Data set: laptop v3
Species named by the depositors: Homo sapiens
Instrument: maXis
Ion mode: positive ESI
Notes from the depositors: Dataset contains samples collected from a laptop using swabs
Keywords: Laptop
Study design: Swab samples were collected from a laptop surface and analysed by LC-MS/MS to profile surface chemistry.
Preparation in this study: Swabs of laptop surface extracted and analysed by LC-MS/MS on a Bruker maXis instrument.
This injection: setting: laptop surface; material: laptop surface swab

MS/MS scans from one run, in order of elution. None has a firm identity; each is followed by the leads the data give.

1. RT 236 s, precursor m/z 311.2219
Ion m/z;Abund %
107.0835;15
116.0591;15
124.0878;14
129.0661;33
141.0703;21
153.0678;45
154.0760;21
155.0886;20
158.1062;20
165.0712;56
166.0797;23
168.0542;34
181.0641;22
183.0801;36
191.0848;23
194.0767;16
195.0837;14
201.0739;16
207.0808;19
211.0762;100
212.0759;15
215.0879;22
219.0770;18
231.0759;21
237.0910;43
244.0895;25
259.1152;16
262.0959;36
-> Ion formula probably C18H31O4+. The call may need more than this one scan. Much of the strong signal is not assigned to this ion.

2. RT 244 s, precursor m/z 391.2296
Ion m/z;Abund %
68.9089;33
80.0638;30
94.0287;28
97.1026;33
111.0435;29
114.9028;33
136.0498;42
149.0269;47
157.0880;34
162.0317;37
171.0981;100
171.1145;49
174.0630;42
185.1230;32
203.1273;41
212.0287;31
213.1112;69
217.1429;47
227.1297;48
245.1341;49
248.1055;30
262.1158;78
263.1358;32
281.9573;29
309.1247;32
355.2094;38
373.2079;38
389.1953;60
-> Ion formula probably C20H33F2O5+. A better scan would help confirm this.

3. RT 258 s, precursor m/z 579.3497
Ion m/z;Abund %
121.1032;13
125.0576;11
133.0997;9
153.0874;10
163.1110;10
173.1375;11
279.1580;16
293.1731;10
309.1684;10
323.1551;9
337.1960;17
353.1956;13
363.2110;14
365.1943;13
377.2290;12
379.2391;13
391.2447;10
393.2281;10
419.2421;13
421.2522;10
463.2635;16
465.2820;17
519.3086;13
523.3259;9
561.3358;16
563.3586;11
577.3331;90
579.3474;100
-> Not annotated.

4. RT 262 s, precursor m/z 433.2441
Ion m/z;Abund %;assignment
91.0535;12;C7H7+
97.1024;18;
107.0844;15;
125.0956;49;C8H13O+
134.0283;7;
135.0836;13;
153.0914;17;C9H13O2+
171.1012;47;C9H15O3+
172.1059;26;
181.0497;8;C9H9O4+
191.8391;8;
205.1536;8;
213.1053;9;
221.1448;10;
227.1277;86;C12H19O4+
228.1339;7;
245.1386;100;C12H21O5+
246.1405;9;
247.1453;8;
249.1092;11;
249.1608;10;
295.1464;8;
335.1844;10;C19H27O5+ loss of C2H10O4
389.1911;7;
397.2231;11;C21H33O7+ loss of 2 H2O
415.2308;14;C21H35O8+ loss of H2O
431.1971;13;
431.2438;13;
-> Ion formula probably C21H37O9+.

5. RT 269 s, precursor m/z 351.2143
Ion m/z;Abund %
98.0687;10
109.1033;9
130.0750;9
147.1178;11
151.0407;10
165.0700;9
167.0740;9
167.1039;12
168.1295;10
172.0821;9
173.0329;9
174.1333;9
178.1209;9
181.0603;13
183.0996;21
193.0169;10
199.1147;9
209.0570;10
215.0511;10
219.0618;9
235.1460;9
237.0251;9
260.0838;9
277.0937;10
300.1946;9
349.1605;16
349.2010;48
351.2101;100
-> Low-mass fragments fit 147.1178 C11H15+.

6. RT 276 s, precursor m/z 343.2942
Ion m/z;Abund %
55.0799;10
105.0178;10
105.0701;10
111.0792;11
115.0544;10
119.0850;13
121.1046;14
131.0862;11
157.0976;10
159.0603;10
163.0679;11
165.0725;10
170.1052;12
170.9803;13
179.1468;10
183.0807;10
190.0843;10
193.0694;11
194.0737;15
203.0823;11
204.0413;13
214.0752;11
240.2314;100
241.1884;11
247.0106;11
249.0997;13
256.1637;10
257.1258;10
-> Ion formula probably C19H39N2O3+.

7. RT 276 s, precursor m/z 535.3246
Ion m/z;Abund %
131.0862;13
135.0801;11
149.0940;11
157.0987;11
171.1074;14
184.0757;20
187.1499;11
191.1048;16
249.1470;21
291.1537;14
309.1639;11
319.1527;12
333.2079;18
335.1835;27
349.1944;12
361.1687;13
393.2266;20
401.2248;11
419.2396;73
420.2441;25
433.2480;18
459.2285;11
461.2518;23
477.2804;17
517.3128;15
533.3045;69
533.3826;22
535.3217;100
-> Mass differences fit H2O to 517.3128. Low-mass fragments fit 131.0862 C10H11+.

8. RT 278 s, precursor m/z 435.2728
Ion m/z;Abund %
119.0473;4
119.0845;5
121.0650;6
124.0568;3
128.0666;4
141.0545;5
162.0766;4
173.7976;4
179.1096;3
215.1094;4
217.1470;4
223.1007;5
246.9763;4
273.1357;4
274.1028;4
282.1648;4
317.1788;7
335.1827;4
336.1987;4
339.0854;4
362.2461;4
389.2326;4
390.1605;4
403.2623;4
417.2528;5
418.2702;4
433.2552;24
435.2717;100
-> Mass differences fit C2H6O to 389.2326.

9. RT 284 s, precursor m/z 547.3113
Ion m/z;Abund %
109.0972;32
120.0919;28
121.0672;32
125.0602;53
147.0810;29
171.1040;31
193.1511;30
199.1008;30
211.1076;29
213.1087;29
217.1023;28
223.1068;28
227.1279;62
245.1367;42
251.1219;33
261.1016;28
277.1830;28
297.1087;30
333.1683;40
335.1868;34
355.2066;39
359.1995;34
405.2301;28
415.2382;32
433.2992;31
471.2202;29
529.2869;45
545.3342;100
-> Low-mass fragments fit 125.0602 C7H9O2+.

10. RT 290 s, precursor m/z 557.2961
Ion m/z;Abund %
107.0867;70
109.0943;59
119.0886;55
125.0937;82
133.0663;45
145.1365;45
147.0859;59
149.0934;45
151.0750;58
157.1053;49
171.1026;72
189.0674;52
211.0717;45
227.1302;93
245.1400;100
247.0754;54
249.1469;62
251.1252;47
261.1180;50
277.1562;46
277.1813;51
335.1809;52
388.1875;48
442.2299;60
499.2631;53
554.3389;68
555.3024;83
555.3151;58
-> Ion formula probably C28H45O11+. This ion alone may not settle the call. Much of the strong signal is not assigned to this ion.

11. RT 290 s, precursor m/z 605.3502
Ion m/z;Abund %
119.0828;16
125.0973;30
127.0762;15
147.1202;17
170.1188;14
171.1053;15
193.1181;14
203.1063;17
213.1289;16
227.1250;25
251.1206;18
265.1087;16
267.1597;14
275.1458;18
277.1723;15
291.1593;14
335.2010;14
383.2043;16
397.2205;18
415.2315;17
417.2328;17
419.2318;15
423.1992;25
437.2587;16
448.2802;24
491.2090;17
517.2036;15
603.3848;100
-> Low-mass fragments fit 127.0762 C7H11O2+.

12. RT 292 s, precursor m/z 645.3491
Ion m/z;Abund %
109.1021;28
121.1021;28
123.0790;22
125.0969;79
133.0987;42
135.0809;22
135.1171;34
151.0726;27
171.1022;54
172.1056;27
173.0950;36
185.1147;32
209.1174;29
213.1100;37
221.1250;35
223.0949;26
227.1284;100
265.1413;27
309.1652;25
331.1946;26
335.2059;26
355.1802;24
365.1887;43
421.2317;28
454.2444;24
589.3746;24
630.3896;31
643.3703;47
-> Low-mass fragments fit 171.1022 C9H15O3+, 135.1171 C10H15+, 135.0809 C9H11O+, 125.0969 C8H13O+, 121.1021 C9H13+, 109.1021 C8H13+.

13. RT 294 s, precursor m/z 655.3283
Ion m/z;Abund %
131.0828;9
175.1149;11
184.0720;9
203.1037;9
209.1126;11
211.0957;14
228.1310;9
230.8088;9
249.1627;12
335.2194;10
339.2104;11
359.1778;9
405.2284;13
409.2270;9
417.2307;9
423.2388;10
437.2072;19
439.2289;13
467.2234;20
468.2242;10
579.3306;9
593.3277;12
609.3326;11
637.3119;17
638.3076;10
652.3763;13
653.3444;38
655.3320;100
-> Unassigned.

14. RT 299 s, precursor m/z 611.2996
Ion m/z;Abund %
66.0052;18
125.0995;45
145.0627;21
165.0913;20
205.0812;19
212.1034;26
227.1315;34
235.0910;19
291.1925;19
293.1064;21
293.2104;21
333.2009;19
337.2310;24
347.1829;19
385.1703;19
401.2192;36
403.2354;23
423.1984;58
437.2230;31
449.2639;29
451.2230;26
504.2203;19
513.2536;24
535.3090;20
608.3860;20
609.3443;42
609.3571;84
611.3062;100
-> The ion is C29H48NaO12+. A better scan would help confirm this.

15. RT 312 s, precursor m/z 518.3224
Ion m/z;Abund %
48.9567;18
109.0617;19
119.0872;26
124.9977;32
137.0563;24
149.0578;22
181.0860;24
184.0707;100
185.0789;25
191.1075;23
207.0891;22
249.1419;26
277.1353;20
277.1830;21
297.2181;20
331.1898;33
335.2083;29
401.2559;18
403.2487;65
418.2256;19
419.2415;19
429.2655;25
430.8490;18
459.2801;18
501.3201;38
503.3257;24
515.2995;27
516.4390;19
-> Ion formula probably C26H49NO7P+. A better scan would help confirm this.
